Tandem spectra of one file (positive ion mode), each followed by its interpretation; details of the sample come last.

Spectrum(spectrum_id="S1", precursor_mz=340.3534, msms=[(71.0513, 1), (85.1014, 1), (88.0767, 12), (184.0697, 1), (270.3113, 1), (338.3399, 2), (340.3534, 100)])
By mass alone: 88.0767 C4H10NO+, 85.1014 C6H13+. No confident formula. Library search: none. Retention time: 9.4 min.

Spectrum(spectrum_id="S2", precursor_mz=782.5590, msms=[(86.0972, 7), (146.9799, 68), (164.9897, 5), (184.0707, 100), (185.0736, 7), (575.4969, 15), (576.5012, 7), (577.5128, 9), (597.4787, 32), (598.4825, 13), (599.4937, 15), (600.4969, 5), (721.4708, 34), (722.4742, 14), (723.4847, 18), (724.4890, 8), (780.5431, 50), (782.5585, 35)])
Losses from the precursor: C3H9N to 723.4847. By mass alone: 86.0972 C5H12N+. No confident formula. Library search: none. Retention time: 9.4 min.

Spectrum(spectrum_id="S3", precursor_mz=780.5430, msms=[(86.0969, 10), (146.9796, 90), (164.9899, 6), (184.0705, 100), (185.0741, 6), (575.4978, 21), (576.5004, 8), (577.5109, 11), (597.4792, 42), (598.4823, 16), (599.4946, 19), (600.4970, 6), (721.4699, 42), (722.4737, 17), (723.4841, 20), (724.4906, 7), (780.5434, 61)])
Losses from the precursor: C3H9N to 721.4699. By mass alone: 86.0969 C5H12N+. No confident formula. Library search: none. Retention time: 9.5 min.

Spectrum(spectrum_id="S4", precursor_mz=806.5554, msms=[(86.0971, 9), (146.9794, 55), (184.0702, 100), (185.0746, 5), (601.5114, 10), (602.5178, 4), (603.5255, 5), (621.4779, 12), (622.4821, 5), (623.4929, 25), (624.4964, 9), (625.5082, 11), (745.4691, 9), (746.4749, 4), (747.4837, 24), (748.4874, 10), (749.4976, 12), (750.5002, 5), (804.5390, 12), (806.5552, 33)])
Losses from the precursor: C3H9N to 747.4837. By mass alone: 86.0971 C5H12N+. No confident formula. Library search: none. Retention time: 9.6 min.

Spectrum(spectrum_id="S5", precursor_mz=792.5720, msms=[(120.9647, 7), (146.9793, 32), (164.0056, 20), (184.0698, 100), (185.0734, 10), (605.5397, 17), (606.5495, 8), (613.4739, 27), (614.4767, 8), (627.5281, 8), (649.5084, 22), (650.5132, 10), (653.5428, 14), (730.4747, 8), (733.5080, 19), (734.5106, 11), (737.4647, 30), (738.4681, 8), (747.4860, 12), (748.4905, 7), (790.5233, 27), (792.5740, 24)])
Best ion formula, uncertain: C42H83NO10P+. Retention time: 9.7 min.

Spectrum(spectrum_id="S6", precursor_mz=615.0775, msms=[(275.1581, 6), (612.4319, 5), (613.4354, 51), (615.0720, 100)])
Best ion formula, uncertain: C29H25Cl2N2O7S+. Retention time: 9.8 min.

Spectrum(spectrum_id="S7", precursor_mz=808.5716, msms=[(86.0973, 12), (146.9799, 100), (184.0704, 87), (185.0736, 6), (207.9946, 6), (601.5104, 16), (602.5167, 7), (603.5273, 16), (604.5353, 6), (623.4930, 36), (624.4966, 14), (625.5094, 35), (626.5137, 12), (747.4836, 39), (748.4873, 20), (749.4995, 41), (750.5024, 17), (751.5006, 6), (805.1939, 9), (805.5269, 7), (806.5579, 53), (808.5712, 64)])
Losses from the precursor: C3H9N to 749.4995. By mass alone: 86.0973 C5H12N+. No confident formula. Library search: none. Retention time: 9.9 min.

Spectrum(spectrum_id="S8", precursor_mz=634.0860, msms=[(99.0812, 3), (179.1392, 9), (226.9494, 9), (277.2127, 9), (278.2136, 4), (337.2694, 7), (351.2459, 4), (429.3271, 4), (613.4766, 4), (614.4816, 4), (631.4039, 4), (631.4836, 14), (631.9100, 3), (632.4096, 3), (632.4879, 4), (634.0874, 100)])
Likely inorganic or metal-containing ion. A better scan would help confirm this. Retention time: 10.0 min.

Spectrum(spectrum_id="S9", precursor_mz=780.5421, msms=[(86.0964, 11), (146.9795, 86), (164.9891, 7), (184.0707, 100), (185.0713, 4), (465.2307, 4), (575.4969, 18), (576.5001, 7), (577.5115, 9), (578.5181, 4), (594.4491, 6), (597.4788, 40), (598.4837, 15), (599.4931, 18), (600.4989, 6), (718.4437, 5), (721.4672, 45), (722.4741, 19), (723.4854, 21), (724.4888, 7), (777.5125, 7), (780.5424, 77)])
Losses from the precursor: C3H9N to 721.4672. By mass alone: 86.0964 C5H12N+. No confident formula. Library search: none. Retention time: 10.0 min.

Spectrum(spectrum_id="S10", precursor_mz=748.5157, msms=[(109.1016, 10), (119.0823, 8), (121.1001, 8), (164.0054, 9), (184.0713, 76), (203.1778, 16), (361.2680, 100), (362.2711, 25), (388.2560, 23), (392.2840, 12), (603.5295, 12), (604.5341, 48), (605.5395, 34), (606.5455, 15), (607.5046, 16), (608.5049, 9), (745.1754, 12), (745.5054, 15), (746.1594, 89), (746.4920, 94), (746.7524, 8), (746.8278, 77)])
By mass alone: 109.1016 C8H13+. No confident formula. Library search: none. Retention time: 10.2 min.

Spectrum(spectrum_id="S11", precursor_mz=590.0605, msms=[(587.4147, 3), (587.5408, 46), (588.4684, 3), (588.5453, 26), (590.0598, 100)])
Likely inorganic or metal-containing ion. A better scan would help confirm this. Retention time: 10.2 min.

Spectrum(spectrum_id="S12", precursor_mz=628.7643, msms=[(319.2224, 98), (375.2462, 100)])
Likely inorganic or metal-containing ion. A better scan would help confirm this. Retention time: 10.7 min.

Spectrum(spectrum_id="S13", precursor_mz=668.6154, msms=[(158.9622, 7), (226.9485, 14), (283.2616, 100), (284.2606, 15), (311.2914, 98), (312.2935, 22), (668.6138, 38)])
Best ion formula, uncertain: C41H82NO5+. A better scan would help confirm this. Retention time: 11.2 min.

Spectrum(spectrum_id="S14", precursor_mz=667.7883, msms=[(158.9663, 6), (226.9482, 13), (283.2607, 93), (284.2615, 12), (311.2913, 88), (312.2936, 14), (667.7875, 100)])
Likely inorganic or metal-containing ion. A better scan would help confirm this. Retention time: 11.2 min.

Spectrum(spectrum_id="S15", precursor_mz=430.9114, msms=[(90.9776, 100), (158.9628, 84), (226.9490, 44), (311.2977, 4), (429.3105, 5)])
Likely inorganic or metal-containing ion. Retention time: 11.5 min.

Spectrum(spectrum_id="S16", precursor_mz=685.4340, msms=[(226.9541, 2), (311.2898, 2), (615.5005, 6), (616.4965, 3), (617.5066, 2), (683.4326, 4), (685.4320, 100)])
Best ion formula, uncertain: C42H63NaO4P+. This ion alone may not settle the call. Retention time: 11.5 min.

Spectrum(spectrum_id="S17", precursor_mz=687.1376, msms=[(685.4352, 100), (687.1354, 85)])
Likely inorganic or metal-containing ion. A better scan would help confirm this. Retention time: 11.6 min.

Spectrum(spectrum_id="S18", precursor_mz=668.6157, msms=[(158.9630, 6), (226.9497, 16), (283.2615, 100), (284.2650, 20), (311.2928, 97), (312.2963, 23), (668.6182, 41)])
Tentative formulas, best first: C41H82NO5+ 0.50. If C41H82NO5+: fragments: 311.2928 C20H39O2+, 283.2615 C18H35O2+. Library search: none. Retention time: 11.6 min.

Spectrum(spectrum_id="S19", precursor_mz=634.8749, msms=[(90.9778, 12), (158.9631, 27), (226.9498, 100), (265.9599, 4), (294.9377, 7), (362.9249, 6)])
Likely inorganic or metal-containing ion. Retention time: 11.7 min.

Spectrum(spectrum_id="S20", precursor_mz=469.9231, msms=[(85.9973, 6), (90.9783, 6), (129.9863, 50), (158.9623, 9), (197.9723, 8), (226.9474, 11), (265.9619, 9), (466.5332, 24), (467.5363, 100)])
Likely inorganic or metal-containing ion. Retention time: 11.8 min.

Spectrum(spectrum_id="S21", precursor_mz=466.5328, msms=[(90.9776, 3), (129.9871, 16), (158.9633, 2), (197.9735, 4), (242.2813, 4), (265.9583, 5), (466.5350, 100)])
Likely inorganic or metal-containing ion. Retention time: 11.8 min.

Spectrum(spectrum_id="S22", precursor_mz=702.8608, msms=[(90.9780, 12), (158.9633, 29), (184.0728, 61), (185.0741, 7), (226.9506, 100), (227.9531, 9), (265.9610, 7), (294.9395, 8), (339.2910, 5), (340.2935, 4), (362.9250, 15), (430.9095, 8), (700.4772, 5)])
Likely salt cluster ion: C7H14O21P2Na9+. A better scan would help confirm this. Retention time: 11.8 min.

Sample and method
Organism or sample type: Mus musculus
Mass spectrometer: impact
Preparation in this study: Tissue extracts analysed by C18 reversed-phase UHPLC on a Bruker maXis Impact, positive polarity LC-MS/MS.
Sample metadata: method: C18 RP-UHPLC positive maXis Impact; treatment: Candida colonization; material: uterus
Repository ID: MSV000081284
